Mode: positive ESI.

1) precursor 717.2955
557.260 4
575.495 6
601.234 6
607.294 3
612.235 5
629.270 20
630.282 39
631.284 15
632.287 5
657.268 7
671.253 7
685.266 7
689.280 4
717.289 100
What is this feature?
Precursor loses CH4O to 685.266, C2H6O to 671.253. Observed at 9.3 min.

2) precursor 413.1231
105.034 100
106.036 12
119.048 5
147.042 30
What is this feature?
Ion formula probably C22H21O8+. Estimated probability 0.86. Observed at 5.7 min.
Peak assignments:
  105.034 C7H5O+
  119.048 C8H7O+
  147.042 C9H7O2+

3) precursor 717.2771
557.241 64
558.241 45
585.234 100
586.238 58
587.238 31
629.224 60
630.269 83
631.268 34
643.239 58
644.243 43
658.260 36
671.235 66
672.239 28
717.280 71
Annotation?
Precursor loses C2H6O to 671.235, C5H8O4 to 585.234. Observed at 8.1 min.

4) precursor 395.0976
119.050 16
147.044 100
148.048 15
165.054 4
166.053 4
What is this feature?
Ion formula probably C18H19O10+. Estimated probability 0.85. Observed at 5.6 min.
Peak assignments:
  147.044 C9H7O2+
  165.054 C9H9O3+

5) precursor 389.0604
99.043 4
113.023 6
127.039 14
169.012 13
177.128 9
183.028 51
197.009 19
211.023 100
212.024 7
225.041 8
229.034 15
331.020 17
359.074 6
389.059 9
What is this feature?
Small ions: 113.023 C5H5O3+. Formula candidates: C17H13N2O9+, score 0.47. Observed at 6.2 min.

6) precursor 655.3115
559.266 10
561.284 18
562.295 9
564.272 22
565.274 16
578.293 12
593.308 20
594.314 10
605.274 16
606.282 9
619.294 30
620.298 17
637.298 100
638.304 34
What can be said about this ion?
Likely formula C37H42N4O7 ([M+H]+, ion C37H43N4O7+). Estimated probability 0.77. Observed at 8.2 min.
Peak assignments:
  565.274 C31H39N3O7+•
  594.314 C36H42N4O4+•
  605.274 C36H37N4O5+ loss of CH6O2
  619.294 C37H39N4O5+ loss of 2 H2O
  620.298 C37H40N4O5+•
  637.298 C37H41N4O6+ loss of H2O
  638.304 C37H42N4O6+•

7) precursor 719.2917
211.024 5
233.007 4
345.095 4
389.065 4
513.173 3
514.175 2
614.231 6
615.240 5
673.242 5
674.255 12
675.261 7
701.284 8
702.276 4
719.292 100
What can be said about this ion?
Formula candidates: C40H44N2NaO9+, score 0.32. Observed at 6.2 min.

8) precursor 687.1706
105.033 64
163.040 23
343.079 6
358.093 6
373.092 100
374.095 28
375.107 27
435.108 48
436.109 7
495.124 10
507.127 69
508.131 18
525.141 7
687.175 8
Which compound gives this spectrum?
Formula candidates: C28H35N2O16S+, score 0.08. Observed at 5.7 min.

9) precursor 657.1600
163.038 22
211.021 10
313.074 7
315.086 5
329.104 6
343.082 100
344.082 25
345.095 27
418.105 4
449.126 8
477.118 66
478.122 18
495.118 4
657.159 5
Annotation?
Formula candidates: C27H33N2O15S+, score 0.13. Observed at 5.9 min.

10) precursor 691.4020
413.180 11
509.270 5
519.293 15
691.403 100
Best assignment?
Ion formula probably C36H60NaO11+. Estimated probability 0.59. Observed at 8.0 min.

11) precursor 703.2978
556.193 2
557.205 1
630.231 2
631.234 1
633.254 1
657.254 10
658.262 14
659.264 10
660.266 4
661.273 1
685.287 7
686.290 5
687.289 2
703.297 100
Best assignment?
Precursor loses H2O to 685.287, C2H6O to 657.254. Formula candidates: C37H43N4O10+, score 0.15. Observed at 6.4 min.

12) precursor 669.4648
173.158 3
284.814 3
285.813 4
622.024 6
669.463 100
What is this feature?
Ion formula probably C36H65N2O9+. A better scan would help confirm this. Observed at 10.5 min.

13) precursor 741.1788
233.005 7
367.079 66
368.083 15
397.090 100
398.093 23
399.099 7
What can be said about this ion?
Formula candidates: C32H38O18P+, score 0.29. Observed at 5.8 min.

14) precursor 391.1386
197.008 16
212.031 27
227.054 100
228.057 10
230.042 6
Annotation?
Likely formula C20H22O8 ([M+H]+, ion C20H23O8+). Estimated probability 0.70. Observed at 6.0 min.
Peak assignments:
  197.008 C8H5O6+
  212.031 C9H8O6+•
  227.054 C10H11O6+

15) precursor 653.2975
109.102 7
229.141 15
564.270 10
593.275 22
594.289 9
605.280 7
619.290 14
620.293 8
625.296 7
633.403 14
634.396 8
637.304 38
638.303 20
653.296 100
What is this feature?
Ion formula probably C37H41N4O7+. Observed at 7.9 min.

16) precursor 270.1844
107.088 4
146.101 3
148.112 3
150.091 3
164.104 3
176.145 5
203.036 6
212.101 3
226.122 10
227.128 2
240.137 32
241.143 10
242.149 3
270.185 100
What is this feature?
Formula candidates: C18H24NO+, score 0.60. The first would be C18H23NO as [M+H]+. If C18H24NO+: main product ions: 240.137 C16H18NO+, 226.122 C15H16NO+, 150.091 C9H12NO+, 148.112 C10H14N+. Observed at 6.6 min.

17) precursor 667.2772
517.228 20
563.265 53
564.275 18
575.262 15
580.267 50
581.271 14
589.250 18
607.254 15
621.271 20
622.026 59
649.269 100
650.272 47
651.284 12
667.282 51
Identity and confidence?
Precursor loses CH2O2 to 621.271, C2H4O2 to 607.254. Observed at 8.8 min.

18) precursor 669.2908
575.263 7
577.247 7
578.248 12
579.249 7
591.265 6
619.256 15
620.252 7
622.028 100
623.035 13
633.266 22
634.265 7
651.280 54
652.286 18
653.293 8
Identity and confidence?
Ion formula probably C36H45O12+. Observed at 7.4 min.

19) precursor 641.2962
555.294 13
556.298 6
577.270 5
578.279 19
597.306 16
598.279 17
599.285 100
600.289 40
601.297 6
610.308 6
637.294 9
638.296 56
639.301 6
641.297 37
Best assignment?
Precursor loses C2H2O to 599.285, CO2 to 597.306, C3H2O3 to 555.294. Observed at 9.1 min.

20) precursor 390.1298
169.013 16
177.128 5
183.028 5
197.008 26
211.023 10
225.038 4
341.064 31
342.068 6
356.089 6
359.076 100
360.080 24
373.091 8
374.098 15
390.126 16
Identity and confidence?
Formula candidates: C18H20N3O7+, score 0.58; C19H24N3O2S2+, score 0.41. The first would be C18H19N3O7 as [M+H]+. If C18H20N3O7+: fragment formulas: 374.098 C17H16N3O7+, 356.089 C17H14N3O6+, 225.038 C10H9O6+, 211.023 C9H7O6+, 197.008 C8H5O6+, 183.028 C8H7O5+, 177.128 C12H17O+, 169.013 C7H5O5+. Observed at 6.2 min.

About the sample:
Source given for the study: food metagenome
Mass spectrometer: maXis
Preparation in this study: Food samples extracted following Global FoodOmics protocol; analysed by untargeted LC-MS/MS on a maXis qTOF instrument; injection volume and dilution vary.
This injection: method: dilution 1x; material: Garden mint (chocolate)
Dataset: GFOP - subsets - Qemistree
